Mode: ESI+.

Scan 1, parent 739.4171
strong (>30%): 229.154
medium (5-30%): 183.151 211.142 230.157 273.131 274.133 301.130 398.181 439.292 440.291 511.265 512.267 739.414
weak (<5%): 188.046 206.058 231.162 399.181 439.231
Likely formula C37H54N8O8 ([M+H]+, ion C37H55N8O8+). Class: Carboxylic acids and derivatives. Observed at 4.8 min.

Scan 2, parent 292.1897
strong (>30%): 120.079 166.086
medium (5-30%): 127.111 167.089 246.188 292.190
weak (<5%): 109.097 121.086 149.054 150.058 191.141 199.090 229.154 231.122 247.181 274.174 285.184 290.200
[M+H]+ of C17H25NO3; best candidate, uncertain: Phe-C8:0, CCCCCCCC(=O)NC(Cc1ccccc1)C(=O)O. Class: Carboxylic acids and derivatives. Observed at 5.1 min.
Fragment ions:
120.079 C8H10N+
127.111 C8H15O+
166.086 C9H12NO2+
292.190 C17H26NO3+ (precursor)
Candidates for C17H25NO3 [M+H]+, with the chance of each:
Phe-C8:0, CCCCCCCC(=O)NC(Cc1ccccc1)C(=O)O 54%
something else 46%

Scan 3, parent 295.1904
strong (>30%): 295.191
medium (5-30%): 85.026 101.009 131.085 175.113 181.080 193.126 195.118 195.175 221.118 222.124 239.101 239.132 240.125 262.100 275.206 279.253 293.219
Best ion formula, uncertain: C17H27O4+. Observed at 5.1 min.

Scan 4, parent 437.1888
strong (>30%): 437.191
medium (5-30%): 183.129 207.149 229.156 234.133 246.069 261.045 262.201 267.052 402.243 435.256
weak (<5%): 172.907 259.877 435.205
Best ion formula, uncertain: C24H30NaO6+. This ion alone may not settle the call. Observed at 5.3 min.

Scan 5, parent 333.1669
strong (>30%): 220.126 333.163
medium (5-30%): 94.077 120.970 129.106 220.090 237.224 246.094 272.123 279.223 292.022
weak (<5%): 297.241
Best ion formula, uncertain: C17H26NaO5+. This ion alone may not settle the call. Observed at 4.9 min.

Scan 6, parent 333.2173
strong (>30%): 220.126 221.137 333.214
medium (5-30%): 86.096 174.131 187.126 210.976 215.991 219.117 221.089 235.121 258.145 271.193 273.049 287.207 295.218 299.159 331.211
Ion formula C19H29N2O3+; adduct and structure open. This scan alone may not settle the call. Observed at 4.9 min.

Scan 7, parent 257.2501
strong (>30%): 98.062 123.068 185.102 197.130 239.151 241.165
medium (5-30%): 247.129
Best ion formula, uncertain: C16H33O2+. This scan alone may not settle the call. Some main peaks are unassigned, so the spectrum may be mixed. Observed at 4.9 min.

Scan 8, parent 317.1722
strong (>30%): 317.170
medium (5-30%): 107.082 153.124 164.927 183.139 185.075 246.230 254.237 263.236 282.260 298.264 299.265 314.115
Ion formula C17H26NaO4+; adduct and structure open. This ion alone may not settle the call. Observed at 5.1 min.

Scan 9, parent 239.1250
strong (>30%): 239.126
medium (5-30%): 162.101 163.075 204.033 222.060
Ion formula C11H20NaO4+; adduct and structure open. This ion alone may not settle the call. Observed at 4.9 min.

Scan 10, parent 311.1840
strong (>30%): 209.118 210.121 237.110 255.123 293.170
medium (5-30%): 181.047 182.050 185.126 238.060 238.122 239.122 256.129 257.195 260.030 276.219 277.229 294.183 309.205
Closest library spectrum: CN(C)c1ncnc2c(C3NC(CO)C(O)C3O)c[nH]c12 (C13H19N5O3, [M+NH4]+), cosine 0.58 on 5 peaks; too weak to name it. Precursor loses C4H8 to 255.123. Observed at 4.9 min.

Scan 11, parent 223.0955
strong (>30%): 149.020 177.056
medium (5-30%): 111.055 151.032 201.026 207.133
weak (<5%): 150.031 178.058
[M+H]+ of C12H14O4, probably Diethyl phthalate, CCOC(=O)c1ccccc1C(=O)OCC. This scan alone may not settle the call. Observed at 4.7 min.
Fragment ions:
177.056 C10H9O3+
Candidates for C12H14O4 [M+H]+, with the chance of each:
Diethyl phthalate, CCOC(=O)c1ccccc1C(=O)OCC 75%
3,3-diethoxy-2-benzofuran-1-one, CCOC1(OCC)OC(=O)c2ccccc21 6%
something else 19%

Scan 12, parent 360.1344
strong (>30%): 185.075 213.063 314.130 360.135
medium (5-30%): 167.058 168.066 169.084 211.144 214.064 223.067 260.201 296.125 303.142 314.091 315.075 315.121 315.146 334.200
Ion formula C21H18N3O3+; adduct and structure open. This scan alone may not settle the call. Observed at 5.3 min.

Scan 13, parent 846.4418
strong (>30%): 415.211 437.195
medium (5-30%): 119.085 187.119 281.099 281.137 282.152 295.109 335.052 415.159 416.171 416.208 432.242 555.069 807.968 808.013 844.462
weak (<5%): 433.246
Best ion formula, uncertain: C48H64NO12+. This ion alone may not settle the call. Observed at 5.2 min.
Fragment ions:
119.085 C9H11+
281.137 C15H21O5+
282.152 C11H24NO7+
295.109 C22H15O+
415.159 C19H27O10+
415.211 C24H31O6+
437.195 C26H29O6+

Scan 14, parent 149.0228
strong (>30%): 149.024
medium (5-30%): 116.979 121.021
Best ion formula, uncertain: C8H5O3+. This scan alone may not settle the call. Observed at 4.7 min.

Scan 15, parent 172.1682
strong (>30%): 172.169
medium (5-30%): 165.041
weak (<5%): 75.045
Best ion formula, uncertain: C10H22NO+. This scan alone may not settle the call. Observed at 4.8 min.

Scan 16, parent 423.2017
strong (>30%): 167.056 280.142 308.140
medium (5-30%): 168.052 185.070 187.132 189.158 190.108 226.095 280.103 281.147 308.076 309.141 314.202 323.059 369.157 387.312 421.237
Likely formula C23H26N4O4 ([M+H]+, ion C23H27N4O4+). This scan alone may not settle the call. Observed at 5.1 min.
Fragment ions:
167.056 C6H7N4O2+
185.070 C11H9N2O+
187.132 C10H19O3+
190.108 C8H16NO4+
280.142 C17H18N3O+
308.140 C18H18N3O2+
369.157 C19H21N4O4+
Candidates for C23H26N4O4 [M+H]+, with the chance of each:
CCC(C)C(NC(=O)c1cc2c(cn1)[nH]c1ccccc12)C(=O)N1CCCC1C(=O)O 17%
CC(C)CC(NC(=O)c1cc2c(cn1)[nH]c1ccccc12)C(=O)N1CCCC1C(=O)O 13%
something else 70%

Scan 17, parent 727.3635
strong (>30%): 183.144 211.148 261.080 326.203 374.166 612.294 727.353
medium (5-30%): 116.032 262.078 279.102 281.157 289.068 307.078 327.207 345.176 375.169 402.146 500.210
Fragments with one fitting formula: 116.032 C4H6NO3+. Observed at 4.9 min.

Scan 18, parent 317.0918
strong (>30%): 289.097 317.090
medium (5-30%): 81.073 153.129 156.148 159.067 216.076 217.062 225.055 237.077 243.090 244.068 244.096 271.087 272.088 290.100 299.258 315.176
Ion formula C19H13N2O3+; adduct and structure open. This scan alone may not settle the call. Observed at 5.1 min.

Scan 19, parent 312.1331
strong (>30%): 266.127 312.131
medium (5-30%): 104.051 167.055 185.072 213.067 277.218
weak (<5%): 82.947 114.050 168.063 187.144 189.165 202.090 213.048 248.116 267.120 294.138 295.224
Likely formula C17H17N3O3 ([M+H]+, ion C17H18N3O3+). Observed at 4.9 min.
Fragment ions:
185.072 C11H9N2O+
213.067 C12H9N2O2+
248.116 C16H14N3+
266.127 C16H16N3O+
312.131 C17H18N3O3+ (precursor)

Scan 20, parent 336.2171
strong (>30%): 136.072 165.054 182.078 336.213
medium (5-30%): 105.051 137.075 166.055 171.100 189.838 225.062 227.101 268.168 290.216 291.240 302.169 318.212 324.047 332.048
Ion formula C19H30NO4+; adduct and structure open. Observed at 5.0 min.

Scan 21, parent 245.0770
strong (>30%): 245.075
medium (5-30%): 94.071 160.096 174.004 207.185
Ion formula C12H14NaO4+; adduct and structure open. This ion alone may not settle the call. Observed at 4.7 min.

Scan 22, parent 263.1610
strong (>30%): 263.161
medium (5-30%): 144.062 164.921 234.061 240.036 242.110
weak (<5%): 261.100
Best ion formula, uncertain: C14H24NaO3+. This ion alone may not settle the call. Observed at 4.8 min.

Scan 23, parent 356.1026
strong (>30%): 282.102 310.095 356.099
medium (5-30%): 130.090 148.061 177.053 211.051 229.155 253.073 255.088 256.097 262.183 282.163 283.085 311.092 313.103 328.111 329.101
Best ion formula, uncertain: C21H14N3O3+. Observed at 5.2 min.
Fragment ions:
211.051 C12H7N2O2+
282.102 C19H12N3+
283.085 C19H11N2O+
310.095 C20H12N3O+
328.111 C20H14N3O2+
356.099 C21H14N3O3+ (precursor)

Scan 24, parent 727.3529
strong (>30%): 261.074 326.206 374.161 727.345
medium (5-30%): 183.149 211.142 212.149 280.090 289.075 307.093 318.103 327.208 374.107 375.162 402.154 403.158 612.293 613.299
Not annotated. Observed at 4.9 min.

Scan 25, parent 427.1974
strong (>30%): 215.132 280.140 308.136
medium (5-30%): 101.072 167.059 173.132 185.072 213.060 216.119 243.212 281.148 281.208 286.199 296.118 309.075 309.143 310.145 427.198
Best ion formula, uncertain: C22H27N4O5+. Observed at 4.8 min.
Fragment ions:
101.072 C4H9N2O+
167.059 C11H7N2+
173.132 C13H17+
185.072 C11H9N2O+
213.060 C7H9N4O4+
281.148 C14H21N2O4+
296.118 C20H14N3+
309.075 C18H13O5+
309.143 C15H21N2O5+
310.145 C19H20NO3+
427.198 C22H27N4O5+ (precursor)
Candidates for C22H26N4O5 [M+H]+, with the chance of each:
CCC(C)C(NC(=O)c1cc2c(cn1)[nH]c1ccccc12)C(=O)NC(C(=O)O)C(C)O 14%
CC(C)CC(NC(=O)c1cc2c(cn1)[nH]c1ccccc12)C(=O)NC(C(=O)O)C(C)O 11%
Cc1nc(C(=O)NC(C(=O)NC(C(=O)O)C(C)O)C(C)C)cc2c1[nH]c1ccccc12 3%
something else 72%

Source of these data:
Organism or sample type: Staphylococcus epidermidis
Acquired on: maXis
Sample: medium: Tryptic Soy Broth; extract: methanol; material: bacterial culture supernatant extract; setting: healthy human skin isolate
Data set: Staphylococcus healthy skin isolates
MassIVE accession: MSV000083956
